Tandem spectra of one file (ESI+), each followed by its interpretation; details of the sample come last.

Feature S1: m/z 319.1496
(100.1147, 17),(113.0688, 17),(126.0640, 22),(132.0484, 15),(151.1209, 17),(187.0764, 15),(231.0754, 53) [C12H11N2O3+ (loss of C2H8N4)],(259.1182, 98) [C13H15N4O2+ (loss of CH4N2O)],(260.1196, 23),(277.1280, 100) [C13H17N4O3+ (loss of CH2N2)],(278.1259, 24) [C12H16N5O3+ (loss of C2H3N)],(282.0277, 15),(284.1124, 49) [C14H14N5O2+ (loss of H2O + NH3)],(302.1221, 42) [C14H16N5O3+ (loss of NH3)]
Result: Ion formula probably C14H19N6O3+. This scan alone may not settle the call. (p = 0.66). Observed at 1.9 min.

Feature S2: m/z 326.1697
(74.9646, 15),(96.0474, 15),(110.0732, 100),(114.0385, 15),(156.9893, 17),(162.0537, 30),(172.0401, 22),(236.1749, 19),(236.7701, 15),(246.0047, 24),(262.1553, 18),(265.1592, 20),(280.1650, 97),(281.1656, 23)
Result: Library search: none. No formula scored well. Mass differences fit CH2O2 to 280.1650. Observed at 1.9 min.

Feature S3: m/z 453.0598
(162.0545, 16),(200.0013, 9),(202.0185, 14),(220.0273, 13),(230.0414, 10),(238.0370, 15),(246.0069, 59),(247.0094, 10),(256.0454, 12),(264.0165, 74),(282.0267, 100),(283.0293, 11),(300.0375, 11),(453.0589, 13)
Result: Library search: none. Ranked ion formulas (unconfirmed): C18H17N2O10S+ (score 0.25, explains 97%). Observed at 1.6 min.

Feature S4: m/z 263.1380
(86.1098, 9),(103.0539, 26) [C8H7+ (loss of C6H12N2O3)],(105.0819, 10),(116.0702, 31) [C5H10NO2+ (loss of C9H9NO)],(120.0802, 100) [C8H10N+ (loss of C6H9NO3)],(121.0809, 10),(132.0369, 8),(133.0531, 15),(140.0612, 9),(145.0294, 9),(162.0864, 11),(164.9717, 10),(176.8989, 11),(234.9497, 13)
Result: Likely formula C14H18N2O3 ([M+H]+, ion C14H19N2O3+). Class: Carboxylic acids and derivatives. (p = 0.76). Observed at 2.2 min.

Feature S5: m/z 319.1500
(132.0446, 19) [C8H6NO+ (loss of C6H13N5O2)],(150.0565, 10),(151.0605, 11) [C6H7N4O+ (loss of C8H12N2O2)],(202.0976, 14) [C11H12N3O+ (loss of C3H7N3O2)],(231.0756, 80) [C12H11N2O3+ (loss of C2H8N4)],(232.0800, 10),(242.0880, 10),(257.1038, 9) [C13H13N4O2+ (loss of CH6N2O)],(259.1186, 44) [C13H15N4O2+ (loss of CH4N2O)],(277.1277, 100) [C13H17N4O3+ (loss of CH2N2)],(278.1319, 16),(284.1123, 48) [C14H14N5O2+ (loss of H2O + NH3)],(302.1242, 30) [C14H16N5O3+ (loss of NH3)],(319.1488, 14) [C14H19N6O3+ (precursor)]
Result: Ion formula probably C14H19N6O3+. This scan alone may not settle the call. (p = 0.72). Observed at 2.0 min.

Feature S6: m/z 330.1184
(101.0730, 17),(105.0560, 24),(116.0690, 28),(120.0458, 14),(120.0813, 15) [C8H10N+],(132.0443, 100) [C8H6NO+ (loss of C7H10N4O3)],(133.0513, 26) [C6H5N4+ (loss of C9H11NO4)],(137.0461, 51) [C5H5N4O+ (loss of C10H11NO3)],(173.1280, 26),(216.1109, 23) [C12H14N3O+ (loss of C3H2N2O3)],(244.1062, 31) [C13H14N3O2+ (loss of C2H2N2O2)],(245.1098, 15),(313.0897, 15) [C15H13N4O4+ (loss of NH3)],(330.1168, 41) [C15H16N5O4+ (precursor)]
Result: Ion formula probably C15H16N5O4+. This scan alone may not settle the call. (p = 0.86). Observed at 2.4 min.

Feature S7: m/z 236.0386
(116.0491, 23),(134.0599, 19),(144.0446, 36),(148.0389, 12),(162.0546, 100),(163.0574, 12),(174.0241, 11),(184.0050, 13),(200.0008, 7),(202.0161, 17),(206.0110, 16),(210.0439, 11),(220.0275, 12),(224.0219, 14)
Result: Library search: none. Ranked ion formulas (unconfirmed): C11H10NO3S+ (score 0.27, explains 49%). Small ions: 116.0491 C8H6N+. Observed at 1.6 min.

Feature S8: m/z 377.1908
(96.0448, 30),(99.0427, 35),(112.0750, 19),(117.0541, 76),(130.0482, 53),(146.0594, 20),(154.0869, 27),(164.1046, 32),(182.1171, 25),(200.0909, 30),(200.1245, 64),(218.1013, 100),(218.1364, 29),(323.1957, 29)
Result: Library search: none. No formula scored well. Small ions: 154.0869 C8H12NO2+, 117.0541 C5H9O3+, 96.0448 C5H6NO+. Observed at 2.3 min.

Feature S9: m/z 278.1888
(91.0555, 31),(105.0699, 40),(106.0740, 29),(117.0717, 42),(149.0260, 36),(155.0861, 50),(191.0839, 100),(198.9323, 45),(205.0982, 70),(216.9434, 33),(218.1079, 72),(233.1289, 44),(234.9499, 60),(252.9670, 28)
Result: The ion is C20H24N+. Much of the strong signal is not assigned to this ion. Observed at 2.0 min.

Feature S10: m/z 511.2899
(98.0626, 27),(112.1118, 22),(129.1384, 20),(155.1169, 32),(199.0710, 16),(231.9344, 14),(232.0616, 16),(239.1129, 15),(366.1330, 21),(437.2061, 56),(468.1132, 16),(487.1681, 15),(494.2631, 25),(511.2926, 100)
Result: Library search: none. No formula scored well. Mass differences fit NH3 to 494.2631. Small ions: 129.1384 C7H17N2+, 112.1118 C7H14N+. Observed at 2.1 min.

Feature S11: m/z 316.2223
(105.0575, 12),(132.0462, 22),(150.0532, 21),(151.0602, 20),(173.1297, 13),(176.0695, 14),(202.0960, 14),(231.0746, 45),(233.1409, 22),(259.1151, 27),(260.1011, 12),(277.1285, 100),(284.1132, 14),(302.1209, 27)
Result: Ion formula probably C15H30N3O4+. The call may need more than this one scan. Much of the strong signal is not assigned to this ion. Observed at 2.0 min.

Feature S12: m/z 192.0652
(91.0539, 30) [C7H7+ (loss of C3H3NO3)],(93.0763, 12),(95.0874, 10),(117.0594, 9),(118.0655, 20) [C8H8N+ (loss of C2H2O3)],(129.0253, 9),(131.0770, 11),(133.0497, 13),(135.0278, 10),(146.0597, 100) [C9H8NO+ (loss of CH2O2)],(147.0620, 14),(149.1058, 20),(170.9610, 17),(186.9346, 16)
Result: Likely formula C10H9NO3 ([M+H]+, ion C10H10NO3+). (p = 0.79). Observed at 2.1 min.
Structure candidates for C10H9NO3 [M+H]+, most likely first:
  5-hydroxyindole-3-acetic acid, O=C(O)Cc1c[nH]c2ccc(O)cc12 (0.11)
  2-(5-hydroxy-1H-indol-2-yl)acetic acid, O=C(O)Cc1cc2cc(O)ccc2[nH]1 (0.04)
  something else (0.85)

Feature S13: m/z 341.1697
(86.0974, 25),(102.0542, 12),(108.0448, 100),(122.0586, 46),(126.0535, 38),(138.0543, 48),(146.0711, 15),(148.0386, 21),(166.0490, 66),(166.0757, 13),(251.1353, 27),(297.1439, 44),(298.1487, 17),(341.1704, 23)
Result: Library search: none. Ranked ion formulas (unconfirmed): C16H25N2O6+ (score 0.21, explains 94%). Small ions: 108.0448 C6H6NO+, 102.0542 C4H8NO2+, 86.0974 C5H12N+. Possible markers: 86.0974 (leucine or isoleucine immonium). Observed at 2.4 min.

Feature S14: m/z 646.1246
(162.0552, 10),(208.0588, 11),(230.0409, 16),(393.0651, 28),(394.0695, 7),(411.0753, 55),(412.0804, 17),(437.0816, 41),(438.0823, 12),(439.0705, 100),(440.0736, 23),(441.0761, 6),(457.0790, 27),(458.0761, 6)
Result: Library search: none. Ranked ion formulas (unconfirmed): C25H28NO19+ (score 0.21, explains 100%). Observed at 1.6 min.

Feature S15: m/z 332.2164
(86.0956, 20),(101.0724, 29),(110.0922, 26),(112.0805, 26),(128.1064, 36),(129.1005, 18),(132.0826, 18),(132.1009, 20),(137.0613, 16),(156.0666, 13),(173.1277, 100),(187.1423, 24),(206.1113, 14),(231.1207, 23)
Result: The ion is C15H30N3O5+. This scan alone may not settle the call. Observed at 2.3 min.

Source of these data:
Source: Mus musculus
Acquired on: maXis
Time: day of treatment: d5
Method: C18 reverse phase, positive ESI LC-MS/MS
Material: feces
Treatment stage: Treatment
Treatment: 3SL in drinking water
Accession: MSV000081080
